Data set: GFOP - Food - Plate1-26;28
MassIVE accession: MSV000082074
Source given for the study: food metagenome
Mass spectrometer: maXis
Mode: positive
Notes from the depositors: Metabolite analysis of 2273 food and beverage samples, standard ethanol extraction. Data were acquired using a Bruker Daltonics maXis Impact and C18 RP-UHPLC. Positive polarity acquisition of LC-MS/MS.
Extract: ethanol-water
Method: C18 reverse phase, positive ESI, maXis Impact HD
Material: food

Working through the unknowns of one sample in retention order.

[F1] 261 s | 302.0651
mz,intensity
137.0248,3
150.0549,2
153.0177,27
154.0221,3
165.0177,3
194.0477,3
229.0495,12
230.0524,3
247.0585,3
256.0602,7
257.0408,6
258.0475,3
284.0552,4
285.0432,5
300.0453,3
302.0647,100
Mass differences fit H2O to 284.0552, CH2O2 to 256.0602.

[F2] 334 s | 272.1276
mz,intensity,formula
98.0605,3,
115.0545,25,C9H7+
116.0574,2,
117.0720,1,
135.0447,57,C8H7O2+
136.0464,5,
137.0825,4,
143.0489,31,C10H7O+
144.0516,2,
145.0644,1,
155.0604,2,
159.0446,11,C10H7O2+
170.9935,2,
171.0440,23,C11H7O2+
171.0763,1,
172.0493,3,
173.0591,8,
201.0542,100,
202.0575,11,
203.0653,2,
204.1021,1,
219.0173,1,
272.1268,15,C16H18NO3+ (precursor)
Tentative composition C16H18NO3+. A better scan would help confirm this.

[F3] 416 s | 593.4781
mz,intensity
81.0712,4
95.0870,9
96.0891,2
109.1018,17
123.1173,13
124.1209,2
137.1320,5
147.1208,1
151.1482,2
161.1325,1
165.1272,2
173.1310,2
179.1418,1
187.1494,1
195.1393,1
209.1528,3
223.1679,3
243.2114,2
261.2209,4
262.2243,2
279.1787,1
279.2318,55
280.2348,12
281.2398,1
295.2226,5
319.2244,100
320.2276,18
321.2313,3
Tentative composition C36H65O6+.

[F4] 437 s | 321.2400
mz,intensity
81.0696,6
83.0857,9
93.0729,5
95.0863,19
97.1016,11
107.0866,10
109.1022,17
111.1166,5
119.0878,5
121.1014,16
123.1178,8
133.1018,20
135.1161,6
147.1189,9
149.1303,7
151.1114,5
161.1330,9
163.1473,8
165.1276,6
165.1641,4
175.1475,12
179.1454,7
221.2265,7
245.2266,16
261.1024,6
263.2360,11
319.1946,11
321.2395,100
By mass alone: 165.1641 C12H21+, 123.1178 C9H15+, 121.1014 C9H13+, 111.1166 C8H15+, 109.1022 C8H13+, 107.0866 C8H11+, 97.1016 C7H13+, 95.0863 C7H11+, 83.0857 C6H11+, 81.0696 C6H9+.

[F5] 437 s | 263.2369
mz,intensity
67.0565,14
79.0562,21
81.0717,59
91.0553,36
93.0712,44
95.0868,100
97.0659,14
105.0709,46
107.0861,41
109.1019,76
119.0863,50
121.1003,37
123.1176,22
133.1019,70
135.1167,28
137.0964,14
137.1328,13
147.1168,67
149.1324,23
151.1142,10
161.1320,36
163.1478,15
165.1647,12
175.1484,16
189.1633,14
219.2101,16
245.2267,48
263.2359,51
Mass differences fit H2O to 245.2267. By mass alone: 165.1647 C12H21+, 149.1324 C11H17+, 147.1168 C11H15+, 137.1328 C10H17+, 135.1167 C10H15+, 133.1019 C10H13+, 123.1176 C9H15+, 119.0863 C9H11+, 109.1019 C8H13+, 107.0861 C8H11+, 105.0709 C8H9+, 97.0659 C6H9O+, 91.0553 C7H7+. Possible markers: 91.0553 (benzyl or tropylium).

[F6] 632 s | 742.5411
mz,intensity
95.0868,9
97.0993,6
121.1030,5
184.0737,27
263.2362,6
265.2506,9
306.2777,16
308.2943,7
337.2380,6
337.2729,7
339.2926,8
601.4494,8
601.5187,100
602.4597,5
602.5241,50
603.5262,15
Tentative composition C41H77NO8P+. A better scan would help confirm this.

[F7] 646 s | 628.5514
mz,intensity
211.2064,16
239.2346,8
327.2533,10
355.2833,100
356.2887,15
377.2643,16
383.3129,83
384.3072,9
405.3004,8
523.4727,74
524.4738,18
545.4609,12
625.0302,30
Ion formula C37H74NO6+; adduct and structure open. This ion alone may not settle the call.
